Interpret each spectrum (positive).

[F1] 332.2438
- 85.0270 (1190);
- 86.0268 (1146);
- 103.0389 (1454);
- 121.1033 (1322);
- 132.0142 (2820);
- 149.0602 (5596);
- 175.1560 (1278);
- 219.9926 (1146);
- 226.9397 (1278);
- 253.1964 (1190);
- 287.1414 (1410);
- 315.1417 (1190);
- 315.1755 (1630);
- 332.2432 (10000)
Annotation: Best ion formula, uncertain: C17H34NO5+. Retention 314 s.

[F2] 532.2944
- 81.0716 (633);
- 126.0217 (1771) <C2H8NO3S+>;
- 131.0850 (504) <C10H11+>;
- 159.1178 (670) <C12H15+>;
- 307.2383 (963);
- 460.2463 (1532);
- 478.2614 (10000);
- 479.2668 (2871);
- 480.2704 (1092);
- 496.2720 (3313) <C26H42NO6S+ (loss of 2 H2O)>;
- 497.2766 (1477);
- 498.2863 (605);
- 514.2868 (2432) <C26H44NO7S+ (loss of H2O)>;
- 532.2993 (899) <C26H46NO8S+ precursor>
Annotation: [M+H]+ of C26H45NO8S; a weak lead is CC(CC(O)C(=O)NCCS(=O)(=O)O)C1CCC2C3C(O)CC4CC(O)CCC4(C)C3CC(O)C12C or something close to it. Likely class: Steroids and steroid derivatives. Confidence 0.51. Retention 314 s.
Possible structures for C26H45NO8S [M+H]+ (probability): CC(CC(O)C(=O)NCCS(=O)(=O)O)C1CCC2C3C(O)CC4CC(O)CCC4(C)C3CC(O)C12C: 0.16; CC(CC(O)C(=O)NCCS(=O)(=O)O)C1CC(O)C2C3C(O)CC4CC(O)CCC4(C)C3CCC12C: 0.03; something else: 0.81

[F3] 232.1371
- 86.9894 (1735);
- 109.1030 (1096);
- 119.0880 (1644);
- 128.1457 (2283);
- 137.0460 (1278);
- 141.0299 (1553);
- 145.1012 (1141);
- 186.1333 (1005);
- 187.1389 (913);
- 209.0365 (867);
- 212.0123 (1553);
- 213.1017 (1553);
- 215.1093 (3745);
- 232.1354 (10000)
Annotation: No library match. Formula: undetermined. Retention 317 s.

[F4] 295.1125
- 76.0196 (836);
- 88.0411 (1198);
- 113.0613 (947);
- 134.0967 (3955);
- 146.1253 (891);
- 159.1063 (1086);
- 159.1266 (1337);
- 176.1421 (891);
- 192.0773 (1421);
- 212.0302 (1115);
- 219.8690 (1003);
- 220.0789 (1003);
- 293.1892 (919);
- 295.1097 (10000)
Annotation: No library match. Formula: undetermined. By mass alone: 134.0967 C9H12N+. Retention 317 s.

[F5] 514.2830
- 126.0217 (5483) <C2H8NO3S+>;
- 199.1485 (661) <C15H19+>;
- 335.2376 (847) <C24H31O+>;
- 337.2501 (596);
- 353.2500 (1388);
- 354.2580 (782);
- 460.2538 (773) <C26H38NO4S+ (loss of 3 H2O)>;
- 462.2737 (615);
- 478.2612 (2076) <C26H40NO5S+ (loss of 2 H2O)>;
- 480.2856 (1080);
- 481.2872 (643);
- 496.2728 (10000) <C26H42NO6S+ (loss of H2O)>;
- 497.2761 (2374);
- 498.2835 (884)
Annotation: C26H44NO7S+; most likely C26H43NO7S as [M+H]+. No structure assigned. Likely class: Steroids and steroid derivatives. Confidence 0.83. Retention 317 s.
Possible structures for C26H43NO7S [M+H]+ (probability): CC(CCC(=O)NCCS(=O)(=O)O)C1CCC2C3C(=O)C(O)C4CC(O)CCC4(C)C3CCC12C (in silico): 0.11; 7-oxo-taurodeoxycholate, CC(CCC(=O)NCCS(=O)(=O)O)C1CCC2C3C(=O)CC4CC(O)CCC4(C)C3CC(O)C12C: 0.09; something else: 0.80

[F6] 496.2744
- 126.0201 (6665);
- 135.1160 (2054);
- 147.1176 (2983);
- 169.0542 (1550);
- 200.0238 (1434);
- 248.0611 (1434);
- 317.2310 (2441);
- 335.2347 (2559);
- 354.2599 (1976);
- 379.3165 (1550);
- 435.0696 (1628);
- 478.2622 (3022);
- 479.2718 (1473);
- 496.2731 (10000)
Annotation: Composition C26H42NO6S+; not identified further. A better scan would help confirm this. Retention 318 s.

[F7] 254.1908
- 101.0944 (136);
- 167.0013 (147);
- 179.0686 (158);
- 191.8066 (163);
- 194.0957 (136);
- 195.0974 (190);
- 196.1156 (272);
- 200.0755 (131);
- 210.1290 (245) <C15H16N+ (loss of C3H8)>;
- 212.1447 (321) <C15H18N+ (loss of C3H6)>;
- 224.1448 (2366) <C16H18N+ (loss of C2H6)>;
- 225.1470 (968);
- 229.9948 (141);
- 254.1915 (10000) <C18H24N+ precursor>
Annotation: Best ion formula, uncertain: C18H24N+. Confidence 0.87. Retention 321 s.

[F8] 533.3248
- 183.1193 (1187);
- 227.1462 (1165) <C13H23OS+>;
- 337.2521 (2671);
- 413.2665 (1119) <C21H37N2O6+>;
- 462.2682 (10000) <C26H40NO4S+ (loss of H9NO3)>;
- 463.2755 (3013) <C23H43O7S+ (loss of C3H6N2)>;
- 464.2673 (1005) <C22H42NO7S+ (loss of C4H7N)>;
- 480.2830 (1598);
- 484.2483 (1119);
- 498.2837 (3289);
- 499.2743 (981);
- 500.2119 (1553);
- 502.2618 (1804);
- 516.2984 (2991) <C26H46NO7S+ (loss of NH3)>
Annotation: [M+NH4]+ of C26H45NO7S; a weak lead is Taurocholic acid, CC(CCC(=O)NCCS(=O)(=O)O)C1CCC2C3C(O)CC4CC(O)CCC4(C)C3CC(O)C12C or something close to it. Likely class: Steroids and steroid derivatives. Confidence 0.58. Retention 339 s.
Possible structures for C26H45NO7S [M+NH4]+ (probability): CC(CCC(=O)NCCS(=O)(=O)O)C1CCC2C3CC(O)C4CC(O)CCC4(C)C3CC(O)C12C: 0.15; Taurocholic acid, CC(CCC(=O)NCCS(=O)(=O)O)C1CCC2C3C(O)CC4CC(O)CCC4(C)C3CC(O)C12C: 0.12; CC1CC(O)CC2CC(O)C3C(CC(O)C4(C)C(C(C)CCC(=O)NCCS(=O)(=O)O)CCC34)C12: 0.05; something else: 0.68

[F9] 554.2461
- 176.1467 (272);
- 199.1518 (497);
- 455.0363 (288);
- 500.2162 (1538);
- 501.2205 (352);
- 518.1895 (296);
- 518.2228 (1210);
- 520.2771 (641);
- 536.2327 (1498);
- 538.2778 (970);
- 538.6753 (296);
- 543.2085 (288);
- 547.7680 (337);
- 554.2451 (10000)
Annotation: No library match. Formula: undetermined. Precursor loses 3 H2O to 500.2162. Retention 340 s.

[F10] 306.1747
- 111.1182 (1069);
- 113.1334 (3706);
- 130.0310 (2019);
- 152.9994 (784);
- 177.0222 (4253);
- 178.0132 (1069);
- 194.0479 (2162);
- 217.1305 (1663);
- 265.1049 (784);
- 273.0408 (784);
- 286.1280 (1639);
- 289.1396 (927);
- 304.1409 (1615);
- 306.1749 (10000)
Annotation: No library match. Formula: undetermined. By mass alone: 113.1334 C8H17+. Retention 349 s.

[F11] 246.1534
- 76.0218 (168) <C2H6NS+>;
- 86.9893 (174) <C3H3OS+>;
- 87.0277 (106);
- 116.0527 (133) <C5H10NS+>;
- 123.1174 (288) <C9H15+>;
- 124.1258 (109);
- 142.1593 (584) <C9H20N+>;
- 143.1610 (144);
- 157.1054 (182) <C9H17S+ (loss of C3H7NO2)>;
- 189.0579 (109);
- 200.1456 (714);
- 229.0972 (144);
- 229.1260 (1282) <C12H21O2S+ (loss of NH3)>;
- 246.1535 (10000) <C12H24NO2S+ precursor>
Annotation: [M+H]+ of C12H23NO2S; a weak lead is 2-octyl-1,3-thiazolidine-4-carboxylic acid, CCCCCCCCC1NC(C(=O)O)CS1 or something close to it. Confidence 0.52. Retention 350 s.
Possible structures for C12H23NO2S [M+H]+ (probability): 2-octyl-1,3-thiazolidine-4-carboxylic acid, CCCCCCCCC1NC(C(=O)O)CS1: 0.38; something else: 0.62

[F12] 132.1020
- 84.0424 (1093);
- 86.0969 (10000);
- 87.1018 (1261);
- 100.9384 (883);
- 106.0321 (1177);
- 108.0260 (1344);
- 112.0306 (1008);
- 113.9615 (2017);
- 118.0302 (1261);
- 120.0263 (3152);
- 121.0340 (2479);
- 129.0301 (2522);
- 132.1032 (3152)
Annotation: Composition C6H14NO2+; not identified further. A better scan would help confirm this. Much of the strong signal is not assigned to this ion. Retention 364 s.

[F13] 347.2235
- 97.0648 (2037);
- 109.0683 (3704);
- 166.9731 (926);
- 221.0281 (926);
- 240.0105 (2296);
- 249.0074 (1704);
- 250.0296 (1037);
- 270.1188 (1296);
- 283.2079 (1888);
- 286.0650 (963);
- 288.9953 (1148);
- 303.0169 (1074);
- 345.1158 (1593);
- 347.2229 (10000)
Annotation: Best ion formula, uncertain: C21H31O4+. Retention 370 s.

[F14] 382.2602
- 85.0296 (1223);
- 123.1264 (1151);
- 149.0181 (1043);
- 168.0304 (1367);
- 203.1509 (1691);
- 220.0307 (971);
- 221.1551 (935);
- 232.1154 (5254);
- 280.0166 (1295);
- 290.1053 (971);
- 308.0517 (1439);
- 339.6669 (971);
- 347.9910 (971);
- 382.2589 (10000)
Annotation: Best ion formula, uncertain: C21H36NO5+. A better scan would help confirm this. Retention 371 s.

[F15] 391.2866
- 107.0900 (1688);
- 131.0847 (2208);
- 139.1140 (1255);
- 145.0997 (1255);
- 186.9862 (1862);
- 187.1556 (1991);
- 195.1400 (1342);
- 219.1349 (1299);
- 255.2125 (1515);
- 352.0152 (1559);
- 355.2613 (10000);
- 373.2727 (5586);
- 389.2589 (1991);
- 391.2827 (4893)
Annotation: Best ion formula, uncertain: C24H39O4+. A better scan would help confirm this. Much of the strong signal is not assigned to this ion. Retention 373 s.

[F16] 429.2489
- 78.0849 (1589);
- 130.9988 (1622) <C4H3O5+>;
- 180.9325 (1423);
- 184.0797 (1423);
- 191.1055 (2981);
- 209.1191 (6226) <C12H17O3+>;
- 210.1207 (2252);
- 237.1132 (10000) <C13H17O4+>;
- 266.1836 (1556);
- 293.1743 (7881) <C17H25O4+>;
- 294.1748 (2020);
- 338.0306 (1423);
- 411.2392 (5630) <C22H35O7+ (loss of H2O)>;
- 429.2468 (6260) <C22H37O8+ precursor>
Annotation: Best ion formula, uncertain: C22H37O8+. Confidence 0.53. Retention 376 s.

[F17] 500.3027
- 157.1032 (1295);
- 211.1582 (1114);
- 213.1723 (907);
- 215.1806 (984) <C16H23+>;
- 254.0710 (1036) <C8H16NO6S+>;
- 395.0102 (933);
- 399.3356 (1606);
- 406.0902 (1140);
- 428.1331 (933);
- 464.2016 (1062);
- 464.2827 (10000) <C26H42NO4S+ (loss of 2 H2O)>;
- 465.2859 (1425);
- 466.2878 (1450);
- 482.2968 (2073) <C26H44NO5S+ (loss of H2O)>
Annotation: [M+H]+ of C26H45NO6S; a weak lead is Taurodeoxycholic acid, CC(CCC(=O)NCCS(=O)(=O)O)C1CCC2C3CCC4CC(O)CCC4(C)C3CC(O)C12C or something close to it. Confidence 0.56. Retention 377 s.
Possible structures for C26H45NO6S [M+H]+ (probability): Taurodeoxycholic acid, CC(CCC(=O)NCCS(=O)(=O)O)C1CCC2C3CCC4CC(O)CCC4(C)C3CC(O)C12C: 0.26; Taurochenodeoxycholic acid, CC(CCC(=O)NCCS(=O)(=O)O)C1CCC2C3C(O)CC4CC(O)CCC4(C)C3CCC12C: 0.04; something else: 0.70

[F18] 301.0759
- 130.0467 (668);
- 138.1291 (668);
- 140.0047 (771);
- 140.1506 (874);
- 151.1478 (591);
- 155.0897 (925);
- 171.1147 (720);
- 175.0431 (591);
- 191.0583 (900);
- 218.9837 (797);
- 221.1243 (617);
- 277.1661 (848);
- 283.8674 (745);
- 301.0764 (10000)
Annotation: Best ion formula, uncertain: C18H15NaOP+. This ion alone may not settle the call. Retention 378 s.

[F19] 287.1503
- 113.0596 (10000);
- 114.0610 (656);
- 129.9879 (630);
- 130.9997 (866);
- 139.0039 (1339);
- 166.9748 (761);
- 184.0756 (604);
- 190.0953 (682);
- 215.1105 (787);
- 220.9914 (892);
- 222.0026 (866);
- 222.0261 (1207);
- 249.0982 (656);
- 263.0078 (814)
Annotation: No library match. Tentative formulas, best first: C15H19N4O2+ 0.30. Retention 383 s.

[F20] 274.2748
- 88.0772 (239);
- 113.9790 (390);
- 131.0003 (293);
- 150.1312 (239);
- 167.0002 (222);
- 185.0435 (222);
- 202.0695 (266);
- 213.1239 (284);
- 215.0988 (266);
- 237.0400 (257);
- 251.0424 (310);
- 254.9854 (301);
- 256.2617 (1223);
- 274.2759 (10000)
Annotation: Best ion formula, uncertain: C16H36NO2+. Retention 394 s.

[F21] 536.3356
- 104.1047 (1943);
- 108.0548 (742);
- 124.9994 (1135) <C2H6O4P+>;
- 184.0743 (5415) <C5H15NO4P+>;
- 185.0773 (1769);
- 205.0397 (742);
- 323.9839 (895);
- 462.9876 (961);
- 515.4238 (764);
- 518.3272 (10000) <C26H49NO7P+ (loss of H2O)>;
- 519.3347 (3755);
- 520.3275 (895);
- 527.5392 (873);
- 534.3214 (1288)
Annotation: Likely the lipid PC 18:1 (C26H50NO8P, [M+H]+). A better scan would help confirm this. Confidence 0.71. Retention 400 s.

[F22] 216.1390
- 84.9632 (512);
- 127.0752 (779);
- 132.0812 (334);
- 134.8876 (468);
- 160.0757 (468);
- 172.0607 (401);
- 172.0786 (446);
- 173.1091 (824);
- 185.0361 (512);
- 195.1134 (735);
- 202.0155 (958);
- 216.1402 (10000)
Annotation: Best ion formula, uncertain: C14H18NO+. A better scan would help confirm this. Retention 404 s.

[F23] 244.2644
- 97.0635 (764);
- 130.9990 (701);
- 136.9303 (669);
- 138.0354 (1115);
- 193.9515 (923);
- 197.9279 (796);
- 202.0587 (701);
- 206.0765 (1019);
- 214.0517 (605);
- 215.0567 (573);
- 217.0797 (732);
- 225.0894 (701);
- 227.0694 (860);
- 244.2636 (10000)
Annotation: Best ion formula, uncertain: C15H34NO+. A better scan would help confirm this. Retention 404 s.

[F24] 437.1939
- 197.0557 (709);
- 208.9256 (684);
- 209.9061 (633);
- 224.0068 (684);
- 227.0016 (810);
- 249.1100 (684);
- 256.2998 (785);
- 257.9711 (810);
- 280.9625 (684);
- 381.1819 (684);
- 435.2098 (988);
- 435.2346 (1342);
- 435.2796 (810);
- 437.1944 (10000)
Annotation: Best ion formula, uncertain: C24H30NaO6+. This ion alone may not settle the call. Retention 410 s.

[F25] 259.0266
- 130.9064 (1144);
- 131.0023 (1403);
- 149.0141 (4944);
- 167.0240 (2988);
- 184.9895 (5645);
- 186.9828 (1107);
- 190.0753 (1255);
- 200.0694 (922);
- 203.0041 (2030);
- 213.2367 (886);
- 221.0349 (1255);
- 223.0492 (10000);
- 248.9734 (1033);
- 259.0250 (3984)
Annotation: Reads as metal adduct ion. Confidence 0.63. Retention 415 s.

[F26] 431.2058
- 133.0652 (10000) <C9H9O+>;
- 134.0690 (744);
- 279.1174 (531);
- 297.1341 (4802) <C15H21O6+>;
- 298.1344 (850);
- 429.2829 (1478)
Annotation: Best ion formula, uncertain: C24H31O7+. A better scan would help confirm this. Confidence 0.85. Retention 416 s.

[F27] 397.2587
- 107.0493 (1121) <C7H7O+>;
- 149.0595 (2830) <C9H9O2+>;
- 163.1129 (3672) <C11H15O+>;
- 203.1440 (754) <C14H19O+>;
- 205.1210 (703);
- 219.1767 (2847);
- 267.1232 (9253) <C14H19O5+>;
- 268.1254 (940);
- 285.1339 (10000) <C14H21O6+>;
- 286.1409 (1467) <C14H22O6+•>;
- 323.1863 (2412) <C18H27O5+ (loss of C4H10O)>;
- 324.1880 (589);
- 341.1967 (4746) <C18H29O6+ (loss of C4H8)>;
- 342.1987 (832)
Annotation: [M+H]+ of C22H36O6; a weak lead is CC(C)(C)c1cc(CCC(=O)OCC(CO)(CO)CO)cc(C(C)(C)C)c1O or something close to it. Likely class: Fatty Acyls. Confidence 0.53. Retention 419 s.
Possible structures for C22H36O6 [M+H]+ (probability): CC(C)(C)c1cc(CCC(=O)OCC(CO)(CO)CO)cc(C(C)(C)C)c1O: 0.45; something else: 0.55

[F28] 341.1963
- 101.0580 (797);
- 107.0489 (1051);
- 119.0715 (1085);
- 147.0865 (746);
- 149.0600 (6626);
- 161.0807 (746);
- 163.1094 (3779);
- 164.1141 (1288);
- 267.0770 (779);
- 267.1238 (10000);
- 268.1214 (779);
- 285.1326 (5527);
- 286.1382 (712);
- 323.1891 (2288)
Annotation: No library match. Tentative formulas, best first: C18H29O6+ 0.93. Top candidate: [M+H]+ of C18H28O6. If C18H29O6+: assigned ions: 285.1326 C14H21O6+, 267.1238 C14H19O5+, 161.0807 C7H13O4+, 149.0600 C9H9O2+, 119.0715 C5H11O3+, 107.0489 C7H7O+. Retention 419 s.

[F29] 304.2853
- 118.0853 (407);
- 122.0837 (483);
- 256.2639 (2922) <C16H34NO+ (loss of CH4O2)>;
- 257.2673 (519);
- 258.2737 (149);
- 286.2743 (225) <C17H36NO2+ (loss of H2O)>;
- 304.2859 (10000) <C17H38NO3+ precursor>
Annotation: Best ion formula, uncertain: C17H38NO3+. A better scan would help confirm this. Confidence 0.79. Retention 424 s.

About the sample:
Species: Mus musculus
Mass spectrometer: Bruker impact HD (Q-TOF)
Preparation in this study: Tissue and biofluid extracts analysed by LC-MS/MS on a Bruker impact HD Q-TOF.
Time: embryonic day 17.5
Treatment: poly(I:C) (maternal immune stimulation)
Material: fetal liver
Title: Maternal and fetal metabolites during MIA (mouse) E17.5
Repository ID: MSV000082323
